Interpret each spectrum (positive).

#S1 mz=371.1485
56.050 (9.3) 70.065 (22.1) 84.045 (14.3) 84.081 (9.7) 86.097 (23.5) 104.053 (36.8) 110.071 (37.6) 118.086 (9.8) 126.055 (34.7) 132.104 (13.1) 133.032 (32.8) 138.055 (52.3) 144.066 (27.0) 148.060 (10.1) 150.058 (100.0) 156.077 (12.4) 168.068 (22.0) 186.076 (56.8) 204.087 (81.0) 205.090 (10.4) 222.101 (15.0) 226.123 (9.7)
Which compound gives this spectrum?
The ion at 186.076 would be the monomer if this is a proton-bound dimer. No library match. No formula scored well. Mass differences fit C8H13NO5 to 168.068. Low-mass fragments fit 144.066 C6H10NO3+, 138.055 C7H8NO2+, 118.086 C5H12NO2+, 86.097 C5H12N+, 84.081 C5H10N+, 84.045 C4H6NO+, 70.065 C4H8N+, 56.050 C3H6N+. RT 0.4 min.

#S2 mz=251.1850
56.965 (14.1) 57.034 (7.3)(C3H5O+) 59.050 (100.0)(C3H7O+) 81.071 (8.1)(C6H9+) 93.071 (8.2)(C7H9+) 95.086 (9.7)(C7H11+) 105.071 (8.3) 107.050 (8.5) 107.087 (8.2) 116.003 (7.2) 117.091 (18.6)(C6H13O2+) 131.087 (6.2) 145.103 (8.5) 147.119 (6.7) 159.119 (7.6) 187.148 (15.4) 191.110 (7.2) 193.087 (12.1) 202.093 (12.0) 205.162 (6.4) 211.102 (6.8) 234.154 (11.1)
Identity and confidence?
[M+H]+ of C12H26O5; best candidate, uncertain: Tetrapropylene glycol, CC(O)COC(C)COC(C)COC(C)CO. Likely class: Organooxygen compounds. RT 2.5 min.
Structure candidates for C12H26O5 [M+H]+, most likely first: Tetrapropylene glycol, CC(O)COC(C)COC(C)COC(C)CO 67% | none of these 33%

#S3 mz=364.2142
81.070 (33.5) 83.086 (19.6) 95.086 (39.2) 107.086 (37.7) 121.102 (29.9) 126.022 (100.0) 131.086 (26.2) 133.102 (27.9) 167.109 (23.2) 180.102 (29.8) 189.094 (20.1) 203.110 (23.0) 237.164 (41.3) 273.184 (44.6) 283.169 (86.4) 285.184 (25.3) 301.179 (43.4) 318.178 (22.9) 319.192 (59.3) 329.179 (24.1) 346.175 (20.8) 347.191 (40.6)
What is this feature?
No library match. No formula scored well. Mass differences fit CH3NO to 319.192. Low-mass fragments fit 133.102 C10H13+, 131.086 C10H11+, 121.102 C9H13+, 107.086 C8H11+, 95.086 C7H11+, 83.086 C6H11+, 81.070 C6H9+. RT 3.6 min.

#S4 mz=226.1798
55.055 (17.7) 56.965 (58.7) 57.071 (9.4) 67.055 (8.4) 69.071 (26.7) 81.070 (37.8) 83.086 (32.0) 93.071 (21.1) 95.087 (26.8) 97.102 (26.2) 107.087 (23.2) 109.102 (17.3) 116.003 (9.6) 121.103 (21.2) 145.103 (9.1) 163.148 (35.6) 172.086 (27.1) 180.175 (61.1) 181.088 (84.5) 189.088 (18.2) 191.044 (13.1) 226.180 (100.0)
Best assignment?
The ion is C13H24NO2+. RT 3.8 min.

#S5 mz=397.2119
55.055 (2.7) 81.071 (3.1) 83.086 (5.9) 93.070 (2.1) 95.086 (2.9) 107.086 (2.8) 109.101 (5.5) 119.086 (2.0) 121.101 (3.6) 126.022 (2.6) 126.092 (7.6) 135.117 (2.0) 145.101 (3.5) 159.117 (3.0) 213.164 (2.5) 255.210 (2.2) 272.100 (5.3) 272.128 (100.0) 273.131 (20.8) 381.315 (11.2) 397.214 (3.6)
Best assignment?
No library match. Ranked ion formulas (unconfirmed): C23H29N2O4+ (79% of fragment height). Low-mass fragments fit 109.101 C8H13+, 83.086 C6H11+. RT 3.9 min.

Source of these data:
Organism or sample type: Mus musculus
Acquired on: Q-Exactive
Study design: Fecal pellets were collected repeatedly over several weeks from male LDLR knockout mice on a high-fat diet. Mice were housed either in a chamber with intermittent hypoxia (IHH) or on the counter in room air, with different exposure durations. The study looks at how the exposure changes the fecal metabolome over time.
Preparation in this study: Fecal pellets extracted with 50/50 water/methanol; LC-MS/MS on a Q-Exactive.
Sample: treatment: intermittent hypoxia (IHH); genotype: LDLR knockout; medium: high-fat diet; extract: 50/50 water/methanol; setting: In chamber; time: collection 2; material: feces; latitude and longitude as deposited: 32.84 N, 117.26 W; dose: 4 weeks; cage: 9
Data set: Mouse Fecal Metabolites
Keywords: Mouse, Fecal, Feces
